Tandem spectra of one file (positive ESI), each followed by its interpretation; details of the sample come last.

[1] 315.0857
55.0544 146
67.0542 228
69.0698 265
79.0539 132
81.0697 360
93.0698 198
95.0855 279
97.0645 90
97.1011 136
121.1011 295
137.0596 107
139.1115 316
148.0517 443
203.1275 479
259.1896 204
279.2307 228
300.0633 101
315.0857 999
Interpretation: Ion C17H15O6+, likely [M+H]+ of C17H14O6; structure open. Elutes at 5.9 min.
Possible structures for C17H14O6 [M+H]+ (probability): COc1ccc(C=C2Oc3cc(O)cc(O)c3C2=O)c(OC)c1: 47%; COc1ccc(C=C2Oc3c(ccc(O)c3O)C2=O)c(OC)c1: 11%; COc1ccc(OC)c(C=C2Oc3cc(O)cc(O)c3C2=O)c1: 3%; other: 39%

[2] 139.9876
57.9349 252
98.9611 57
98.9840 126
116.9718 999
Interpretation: Likely inorganic or metal-containing ion. Elutes at 5.8 min.

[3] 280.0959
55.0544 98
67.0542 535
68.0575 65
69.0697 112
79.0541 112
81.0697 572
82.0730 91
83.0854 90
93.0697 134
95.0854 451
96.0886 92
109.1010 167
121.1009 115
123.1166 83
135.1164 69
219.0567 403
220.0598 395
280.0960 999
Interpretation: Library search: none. Ranked ion formulas (unconfirmed): C17H14NO3+ (63% of fragment height). By mass alone: 95.0854 C7H11+, 81.0697 C6H9+, 67.0542 C5H7+. Elutes at 5.9 min.

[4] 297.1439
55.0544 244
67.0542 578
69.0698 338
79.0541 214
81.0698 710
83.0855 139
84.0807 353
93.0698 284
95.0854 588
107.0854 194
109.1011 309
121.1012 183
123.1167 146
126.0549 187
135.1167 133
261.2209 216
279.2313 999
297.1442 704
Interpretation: Ion C14H21N2O5+, likely [M+H]+ of C14H20N2O5; structure open. Likely class: Carboxylic acids and derivatives. This scan alone may not settle the call. Elutes at 6.1 min.
Possible structures for C14H20N2O5 [M+H]+ (probability): CC(=O)NC(CCCCn1cc(O)c(=O)cc1C)C(=O)O (in silico): 9%; CC(=O)NC(CCCCn1ccc(=O)c(O)c1C)C(=O)O (in silico): 6%; other: 85%

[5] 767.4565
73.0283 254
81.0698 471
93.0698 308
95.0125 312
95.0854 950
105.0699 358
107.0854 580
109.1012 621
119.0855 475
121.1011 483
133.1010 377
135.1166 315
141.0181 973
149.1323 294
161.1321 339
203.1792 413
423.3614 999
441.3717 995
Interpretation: Likely Soyasaponin IV, CC1(C)CC(O)C2(C)CCC3(C)C(=CCC4C5(C)CCC(OC6OC(C(=O)O)C(O)C(O)C6OC6OCC(O)C(O)C6O)C(C)(CO)C5CCC43C)C2C1 or a close isomer (C41H66O13, [M+H]+). Likely class: Prenol lipids. Elutes at 6.2 min.
Possible structures for C41H66O13 [M+H]+ (probability): Soyasaponin IV, CC1(C)CC(O)C2(C)CCC3(C)C(=CCC4C5(C)CCC(OC6OC(C(=O)O)C(O)C(O)C6OC6OCC(O)C(O)C6O)C(C)(CO)C5CCC43C)C2C1: 18%; other: 82%

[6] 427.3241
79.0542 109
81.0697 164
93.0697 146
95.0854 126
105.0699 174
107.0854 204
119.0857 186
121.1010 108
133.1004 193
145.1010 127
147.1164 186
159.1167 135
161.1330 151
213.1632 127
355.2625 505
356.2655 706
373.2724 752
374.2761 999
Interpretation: The ion is C24H44NO5+. Likely class: Steroids and steroid derivatives. The selected precursor is its M+1 isotope peak. Elutes at 6.1 min.

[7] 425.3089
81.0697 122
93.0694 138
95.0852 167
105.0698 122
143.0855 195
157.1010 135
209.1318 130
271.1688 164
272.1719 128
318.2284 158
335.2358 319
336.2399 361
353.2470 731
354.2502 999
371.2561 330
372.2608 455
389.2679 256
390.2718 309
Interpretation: The ion is C24H42NO5+. The selected precursor is its M+1 isotope peak. Elutes at 5.7 min.

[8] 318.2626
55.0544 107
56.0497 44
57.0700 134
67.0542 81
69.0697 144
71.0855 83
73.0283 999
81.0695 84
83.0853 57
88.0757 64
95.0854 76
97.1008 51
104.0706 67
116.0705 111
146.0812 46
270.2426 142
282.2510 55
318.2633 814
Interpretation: Tentative composition C17H36NO4+. Elutes at 6.1 min.

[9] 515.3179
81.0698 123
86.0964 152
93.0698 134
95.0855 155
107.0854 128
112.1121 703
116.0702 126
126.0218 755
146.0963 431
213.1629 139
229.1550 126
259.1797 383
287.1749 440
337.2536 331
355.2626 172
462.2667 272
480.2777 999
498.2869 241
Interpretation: Tentative composition C23H43N6O7+. The call may need more than this one scan. Elutes at 6.0 min.

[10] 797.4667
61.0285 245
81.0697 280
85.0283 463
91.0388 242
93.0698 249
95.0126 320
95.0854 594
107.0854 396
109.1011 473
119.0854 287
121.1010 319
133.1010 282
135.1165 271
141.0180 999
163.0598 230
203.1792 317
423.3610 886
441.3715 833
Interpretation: [M+H]+ of C42H68O14; a weak lead is Soyasaponin III, CC1(C)CC(O)C2(C)CCC3(C)C(=CCC4C5(C)CCC(OC6OC(C(=O)O)C(O)C(O)C6OC6OC(CO)C(O)C(O)C6O)C(C)(CO)C5CCC43C)C2C1 or something close to it. Elutes at 6.1 min.
Possible structures for C42H68O14 [M+H]+ (probability): Soyasaponin III, CC1(C)CC(O)C2(C)CCC3(C)C(=CCC4C5(C)CCC(OC6OC(C(=O)O)C(O)C(O)C6OC6OC(CO)C(O)C(O)C6O)C(C)(CO)C5CCC43C)C2C1: 29%; other: 71%

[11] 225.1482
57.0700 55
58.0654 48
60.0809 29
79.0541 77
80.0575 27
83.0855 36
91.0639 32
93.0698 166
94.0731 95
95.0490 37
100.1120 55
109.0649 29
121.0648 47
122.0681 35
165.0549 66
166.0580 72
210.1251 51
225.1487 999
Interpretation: Ion C13H21O3+, likely [M+H]+ of C13H20O3; structure open. Elutes at 6.0 min.

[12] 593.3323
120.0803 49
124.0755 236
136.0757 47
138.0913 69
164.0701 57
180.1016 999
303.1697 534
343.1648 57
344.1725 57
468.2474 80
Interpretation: [M+H]+ of C33H44N4O6, probably Urobilinogen, CCC1=C(C)C(Cc2[nH]c(Cc3[nH]c(CC4NC(=O)C(C)=C4CC)c(C)c3CCC(=O)O)c(CCC(=O)O)c2C)NC1=O. Elutes at 6.1 min.
Possible structures for C33H44N4O6 [M+H]+ (probability): Urobilinogen, CCC1=C(C)C(Cc2[nH]c(Cc3[nH]c(CC4NC(=O)C(C)=C4CC)c(C)c3CCC(=O)O)c(CCC(=O)O)c2C)NC1=O: 71%; CCC1=C(C)C(Cc2[nH]c(Cc3[nH]c(CC4NC(=O)C(CC)=C4C)c(C)c3CCC(=O)O)c(CCC(=O)O)c2C)NC1=O: 6%; other: 23%

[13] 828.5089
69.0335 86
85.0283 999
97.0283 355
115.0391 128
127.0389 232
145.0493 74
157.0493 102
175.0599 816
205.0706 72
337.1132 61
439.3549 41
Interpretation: Ion C43H74NO14+, likely [M+NH4]+ of C43H70O14; structure open. Elutes at 5.9 min.

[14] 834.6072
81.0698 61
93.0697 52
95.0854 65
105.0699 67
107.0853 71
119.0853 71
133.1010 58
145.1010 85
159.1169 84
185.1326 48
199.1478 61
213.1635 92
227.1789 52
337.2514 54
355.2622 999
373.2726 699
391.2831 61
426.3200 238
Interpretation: [2M+NH4]+ of C24H40O5; best candidate, uncertain: cholic acid, CC(CCC(=O)O)C1CCC2C3C(O)CC4CC(O)CCC4(C)C3CC(O)C12C. Another ion of the same compound would help confirm this. Elutes at 6.1 min.

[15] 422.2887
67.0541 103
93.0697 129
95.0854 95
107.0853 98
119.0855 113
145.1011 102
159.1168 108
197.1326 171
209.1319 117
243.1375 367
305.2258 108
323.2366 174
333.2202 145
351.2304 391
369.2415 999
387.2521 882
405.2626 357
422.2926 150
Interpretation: [M+NH4]+ of C24H36O5; a weak lead is 3a-7,12-diketo-cholanic-acid, CC(CCC(=O)O)C1CCC2C3C(=O)CC4CC(O)CCC4(C)C3CC(=O)C12C or something close to it. Likely class: Steroids and steroid derivatives. Elutes at 5.8 min.
Possible structures for C24H36O5 [M+NH4]+ (probability): 3a-7,12-diketo-cholanic-acid, CC(CCC(=O)O)C1CCC2C3C(=O)CC4CC(O)CCC4(C)C3CC(=O)C12C: 47%; other: 53%

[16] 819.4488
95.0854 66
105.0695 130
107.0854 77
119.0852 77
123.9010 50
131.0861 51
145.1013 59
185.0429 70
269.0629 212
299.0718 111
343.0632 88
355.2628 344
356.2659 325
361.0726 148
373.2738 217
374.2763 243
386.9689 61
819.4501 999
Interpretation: Ion C42H68NaO14+, likely [M+Na]+ of C42H68O14; structure open. Elutes at 6.1 min.
Possible structures for C42H68O14 [M+Na]+ (probability): Soyasaponin III, CC1(C)CC(O)C2(C)CCC3(C)C(=CCC4C5(C)CCC(OC6OC(C(=O)O)C(O)C(O)C6OC6OC(CO)C(O)C(O)C6O)C(C)(CO)C5CCC43C)C2C1: 46%; CC1(C)CCC2(CO)C(O)CC3(C)C(=CCC4C5(C)CCC(OC6OC(C(=O)O)C(O)C(O)C6OC6OC(CO)C(O)C(O)C6O)C(C)(C)C5CCC43C)C2C1: 9%; CC1(C)CC2C3=CCC4C5(C)CCC(OC6OC(C(=O)O)C(O)C(O)C6OC6OC(CO)C(O)C(O)C6O)C(C)(CO)C5CCC4(C)C3(C)CCC2(C)CC1O: 4%; CC1(C)CCC2(C(=O)O)CCC3(C)C(CCC4C5(C)CCCC(C)(OC6OC(C(=O)O)C(O)C(O)C6OC6OC(CO)C(O)C(O)C6O)C5CCC43C)C2(C)C1: 4%; other: 37%

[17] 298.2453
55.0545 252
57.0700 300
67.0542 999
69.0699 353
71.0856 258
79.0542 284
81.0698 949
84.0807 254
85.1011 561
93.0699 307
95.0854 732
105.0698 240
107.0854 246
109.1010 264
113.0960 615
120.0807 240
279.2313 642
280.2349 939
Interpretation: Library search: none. Formula: undetermined. Losses from the precursor: H2O to 280.2349. By mass alone: 95.0854 C7H11+, 81.0698 C6H9+, 67.0542 C5H7+. Elutes at 5.7 min.

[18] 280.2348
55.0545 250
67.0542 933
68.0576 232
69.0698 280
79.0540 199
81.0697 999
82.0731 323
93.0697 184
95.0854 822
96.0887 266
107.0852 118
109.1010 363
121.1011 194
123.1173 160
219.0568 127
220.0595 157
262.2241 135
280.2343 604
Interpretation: The ion is C18H31O2+. Likely class: Fatty Acyls. The selected precursor is its M+1 isotope peak. Elutes at 6.0 min.

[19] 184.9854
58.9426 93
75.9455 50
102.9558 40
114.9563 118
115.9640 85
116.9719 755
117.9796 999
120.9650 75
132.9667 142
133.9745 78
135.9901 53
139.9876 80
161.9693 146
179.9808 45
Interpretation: Likely inorganic or metal-containing ion. Elutes at 5.8 min.

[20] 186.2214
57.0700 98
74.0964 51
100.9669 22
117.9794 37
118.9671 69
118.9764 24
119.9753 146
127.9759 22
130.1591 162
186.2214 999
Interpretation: The ion is C12H28N+. Elutes at 6.0 min.

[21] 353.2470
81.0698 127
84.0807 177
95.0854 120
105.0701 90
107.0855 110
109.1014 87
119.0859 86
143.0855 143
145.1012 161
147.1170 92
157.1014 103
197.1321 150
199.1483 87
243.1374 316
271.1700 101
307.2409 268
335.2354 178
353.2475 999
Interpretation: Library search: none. Formula: undetermined. Losses from the precursor: CH2O2 to 307.2409. By mass alone: 145.1012 C11H13+, 143.0855 C11H11+, 84.0807 C5H10N+. Often a marker: 84.0807 (lysine or pipecolate immonium); isomers are possible. Elutes at 5.8 min.

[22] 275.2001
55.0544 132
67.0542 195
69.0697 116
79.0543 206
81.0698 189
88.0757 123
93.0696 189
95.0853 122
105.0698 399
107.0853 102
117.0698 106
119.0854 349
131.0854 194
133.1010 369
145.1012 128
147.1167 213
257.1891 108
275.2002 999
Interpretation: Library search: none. Formula: undetermined. Losses from the precursor: H2O to 257.1891. By mass alone: 133.1010 C10H13+, 119.0854 C9H11+, 105.0698 C8H9+. Elutes at 6.0 min.

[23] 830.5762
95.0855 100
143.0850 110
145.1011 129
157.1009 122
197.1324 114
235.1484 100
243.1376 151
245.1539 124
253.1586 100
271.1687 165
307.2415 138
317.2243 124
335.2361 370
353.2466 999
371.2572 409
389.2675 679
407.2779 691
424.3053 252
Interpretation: [2M+NH4]+ of C24H38O5; best candidate, uncertain: 3-alpha-7-beta-12-keto, CC(CCC(=O)O)C1CCC2C3C(O)CC4CC(O)CCC4(C)C3CC(=O)C12C. Likely class: Steroids and steroid derivatives. Another ion of the same compound would help confirm this. Elutes at 5.8 min.

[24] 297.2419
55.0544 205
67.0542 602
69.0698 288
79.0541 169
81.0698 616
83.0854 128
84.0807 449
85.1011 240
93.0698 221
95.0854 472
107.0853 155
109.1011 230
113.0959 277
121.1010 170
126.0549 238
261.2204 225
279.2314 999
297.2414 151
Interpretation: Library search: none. Formula: undetermined. Losses from the precursor: H2O to 279.2314, 2 H2O to 261.2204. By mass alone: 95.0854 C7H11+, 81.0698 C6H9+, 67.0542 C5H7+. Elutes at 5.8 min.

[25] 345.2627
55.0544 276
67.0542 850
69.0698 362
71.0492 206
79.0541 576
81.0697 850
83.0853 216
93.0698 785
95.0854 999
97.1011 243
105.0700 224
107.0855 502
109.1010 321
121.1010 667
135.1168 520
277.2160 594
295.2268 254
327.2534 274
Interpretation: A weak lead: FA 18:1;O3 methyl ester, C19H36O5, [M+H]+. Elutes at 6.0 min.

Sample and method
Source: Mus musculus
Acquired on: Q Exactive
This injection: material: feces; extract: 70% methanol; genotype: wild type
Data set: BAAT knockout mouse metabolome
Keywords: Mouse, bile acid, BAAT
